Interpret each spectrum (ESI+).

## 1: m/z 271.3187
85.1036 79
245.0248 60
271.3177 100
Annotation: Ion formula probably C18H40N+. The selected precursor is its M+1 isotope peak. Observed at 507 s.

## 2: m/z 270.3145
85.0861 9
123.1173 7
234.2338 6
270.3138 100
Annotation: Ion formula probably C18H40N+. Observed at 512 s.

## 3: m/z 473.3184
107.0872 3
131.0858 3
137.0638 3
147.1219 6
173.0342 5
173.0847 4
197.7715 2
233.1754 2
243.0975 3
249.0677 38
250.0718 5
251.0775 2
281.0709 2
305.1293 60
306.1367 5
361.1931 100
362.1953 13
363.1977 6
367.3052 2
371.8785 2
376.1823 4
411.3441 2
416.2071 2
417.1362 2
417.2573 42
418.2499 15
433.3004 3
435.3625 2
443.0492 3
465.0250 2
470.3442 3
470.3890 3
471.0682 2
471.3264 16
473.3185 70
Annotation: Ion C29H46O3P+, likely [M+H]+ of C29H45O3P; structure open. This scan alone may not settle the call. Observed at 503 s.
Ranked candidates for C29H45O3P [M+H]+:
0.24 bis(2,4-ditert-butylphenyl) methyl phosphite, COP(Oc1ccc(C(C)(C)C)cc1C(C)(C)C)Oc1ccc(C(C)(C)C)cc1C(C)(C)C
0.07 CC(C)(C)c1ccc(OP(C)(=O)Oc2ccc(C(C)(C)C)cc2C(C)(C)C)c(C(C)(C)C)c1
0.03 Cc1cc(C(C)(C)C)c(OP(O)Oc2ccc(C(C)(C)C)cc2C(C)(C)C)c(C(C)(C)C)c1
0.66 other

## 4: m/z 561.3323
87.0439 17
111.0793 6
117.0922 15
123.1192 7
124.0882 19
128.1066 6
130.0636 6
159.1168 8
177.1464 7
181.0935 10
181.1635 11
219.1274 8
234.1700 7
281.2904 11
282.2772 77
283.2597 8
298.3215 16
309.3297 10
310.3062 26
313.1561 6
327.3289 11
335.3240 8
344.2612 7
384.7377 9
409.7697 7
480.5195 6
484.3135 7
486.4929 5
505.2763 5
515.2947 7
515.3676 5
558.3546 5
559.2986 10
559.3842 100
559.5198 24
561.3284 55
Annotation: Fragments with one fitting formula: 159.1168 C12H15+, 87.0439 C4H7O2+. No formula scored well. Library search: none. Observed at 528 s.

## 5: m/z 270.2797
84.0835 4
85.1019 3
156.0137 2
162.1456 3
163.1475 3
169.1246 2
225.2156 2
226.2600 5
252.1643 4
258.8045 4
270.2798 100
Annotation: Ion formula probably C17H36NO+. Observed at 486 s.

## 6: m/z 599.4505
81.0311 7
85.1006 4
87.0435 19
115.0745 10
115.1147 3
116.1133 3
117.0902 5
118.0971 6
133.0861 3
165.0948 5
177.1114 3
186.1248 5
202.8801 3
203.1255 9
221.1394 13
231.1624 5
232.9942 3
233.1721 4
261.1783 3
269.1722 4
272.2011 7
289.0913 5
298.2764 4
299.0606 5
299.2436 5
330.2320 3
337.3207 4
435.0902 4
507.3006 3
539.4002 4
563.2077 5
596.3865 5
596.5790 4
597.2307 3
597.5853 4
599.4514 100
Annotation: Ion formula probably C32H64NaO8+. This scan alone may not settle the call. Observed at 517 s.

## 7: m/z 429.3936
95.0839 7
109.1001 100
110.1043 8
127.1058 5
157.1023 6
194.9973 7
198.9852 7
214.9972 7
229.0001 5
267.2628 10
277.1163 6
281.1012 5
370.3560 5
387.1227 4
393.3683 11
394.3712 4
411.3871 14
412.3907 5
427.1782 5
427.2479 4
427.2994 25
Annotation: The ion is C26H53O4+. This scan alone may not settle the call. Observed at 500 s.

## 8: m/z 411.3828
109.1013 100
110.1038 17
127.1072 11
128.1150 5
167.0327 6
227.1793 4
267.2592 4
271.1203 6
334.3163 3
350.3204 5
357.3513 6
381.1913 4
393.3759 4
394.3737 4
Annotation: The ion is C26H51O3+. This scan alone may not settle the call. Observed at 502 s.
Ranked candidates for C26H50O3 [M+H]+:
0.13 4-(oxolan-2-yl)butan-2-yl octadecanoate, CCCCCCCCCCCCCCCCCC(=O)OC(C)CCC1CCCO1
0.04 6-(oxiran-2-yl)hexyl octadecanoate, CCCCCCCCCCCCCCCCCC(=O)OCCCCCCC1CO1
0.83 other

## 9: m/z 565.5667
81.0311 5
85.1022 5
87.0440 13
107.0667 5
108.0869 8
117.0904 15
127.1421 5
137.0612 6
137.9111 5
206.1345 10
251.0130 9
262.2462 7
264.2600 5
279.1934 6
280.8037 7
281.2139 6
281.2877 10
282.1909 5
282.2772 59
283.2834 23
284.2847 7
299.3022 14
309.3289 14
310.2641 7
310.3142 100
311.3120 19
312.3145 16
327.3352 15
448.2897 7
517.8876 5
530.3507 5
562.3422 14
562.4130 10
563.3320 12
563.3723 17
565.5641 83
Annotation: Ion formula probably C36H73N2O2+. Much of the strong signal is not assigned to this ion. Observed at 528 s.

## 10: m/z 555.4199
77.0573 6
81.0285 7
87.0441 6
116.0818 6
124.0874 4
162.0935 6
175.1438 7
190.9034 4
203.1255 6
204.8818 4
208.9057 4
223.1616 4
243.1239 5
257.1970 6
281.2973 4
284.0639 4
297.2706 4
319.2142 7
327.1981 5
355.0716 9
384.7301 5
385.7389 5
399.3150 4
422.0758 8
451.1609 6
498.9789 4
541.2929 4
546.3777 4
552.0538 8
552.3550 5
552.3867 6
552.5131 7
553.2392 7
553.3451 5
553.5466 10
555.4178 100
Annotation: Ion formula probably C30H60NaO7+. This scan alone may not settle the call. Observed at 520 s.

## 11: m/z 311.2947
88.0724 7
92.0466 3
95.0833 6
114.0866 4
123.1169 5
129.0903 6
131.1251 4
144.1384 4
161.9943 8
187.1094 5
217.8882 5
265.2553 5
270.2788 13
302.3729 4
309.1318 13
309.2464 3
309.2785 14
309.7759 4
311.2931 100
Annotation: Ion formula probably C20H39O2+. Observed at 484 s.

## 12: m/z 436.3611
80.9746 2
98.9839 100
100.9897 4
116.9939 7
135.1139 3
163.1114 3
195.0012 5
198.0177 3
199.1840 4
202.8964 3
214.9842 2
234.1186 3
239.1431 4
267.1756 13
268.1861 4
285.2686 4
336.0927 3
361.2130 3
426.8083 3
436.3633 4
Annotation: Ion formula probably C24H52O4P+. The selected precursor is its M+1 isotope peak. Observed at 484 s.

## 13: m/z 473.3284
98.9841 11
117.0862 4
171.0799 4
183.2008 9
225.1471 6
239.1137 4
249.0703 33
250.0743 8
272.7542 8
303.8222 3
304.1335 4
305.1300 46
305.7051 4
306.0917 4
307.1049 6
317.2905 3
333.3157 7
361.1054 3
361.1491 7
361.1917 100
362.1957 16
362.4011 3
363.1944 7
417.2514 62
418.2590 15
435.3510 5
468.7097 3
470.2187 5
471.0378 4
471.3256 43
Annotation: Ion formula probably C29H45O5+. This scan alone may not settle the call. Much of the strong signal is not assigned to this ion. Observed at 504 s.

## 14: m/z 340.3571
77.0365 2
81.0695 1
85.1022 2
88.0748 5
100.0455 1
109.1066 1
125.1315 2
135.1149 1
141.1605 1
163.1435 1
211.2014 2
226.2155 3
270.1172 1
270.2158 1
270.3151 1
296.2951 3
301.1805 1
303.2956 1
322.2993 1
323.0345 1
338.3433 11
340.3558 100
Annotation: Ion formula probably C22H46NO+. Observed at 513 s.

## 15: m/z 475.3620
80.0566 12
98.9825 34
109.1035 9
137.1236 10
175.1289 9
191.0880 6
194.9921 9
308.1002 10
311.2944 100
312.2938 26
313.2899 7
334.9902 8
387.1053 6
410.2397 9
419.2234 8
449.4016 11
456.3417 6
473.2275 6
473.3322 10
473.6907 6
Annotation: Ion formula probably C26H51O7+. Much of the strong signal is not assigned to this ion. Observed at 482 s.

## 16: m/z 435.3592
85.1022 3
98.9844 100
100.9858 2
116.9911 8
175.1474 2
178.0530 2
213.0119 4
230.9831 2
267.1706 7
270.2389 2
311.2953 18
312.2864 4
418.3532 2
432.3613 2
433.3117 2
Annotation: Ion C24H52O4P+, likely [M+H]+ of C24H51O4P; structure open. Observed at 492 s.
Ranked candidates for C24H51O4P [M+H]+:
0.29 didodecyl hydrogen phosphate, CCCCCCCCCCCCOP(=O)(O)OCCCCCCCCCCCC
0.10 dodecyl dihexyl phosphate, CCCCCCCCCCCCOP(=O)(OCCCCCC)OCCCCCC
0.05 Tris(2-ethylhexyl)phosphate, CCCCC(CC)COP(=O)(OCC(CC)CCCC)OCC(CC)CCCC
0.04 bis(2-butyloctyl) hydrogen phosphate, CCCCCCC(CCCC)COP(=O)(O)OCC(CCCC)CCCCCC
0.03 trioctyl phosphate, CCCCCCCCOP(=O)(OCCCCCCCC)OCCCCCCCC
0.49 other

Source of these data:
Source: Homo sapiens
Instrument: maXis
Study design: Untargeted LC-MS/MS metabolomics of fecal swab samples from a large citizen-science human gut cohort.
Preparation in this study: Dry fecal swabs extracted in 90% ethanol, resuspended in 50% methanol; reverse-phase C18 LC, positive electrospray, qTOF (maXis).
Clinical group: healthy
Extract: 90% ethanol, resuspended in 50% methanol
Material: feces
Title: AmericanGut3K dataset
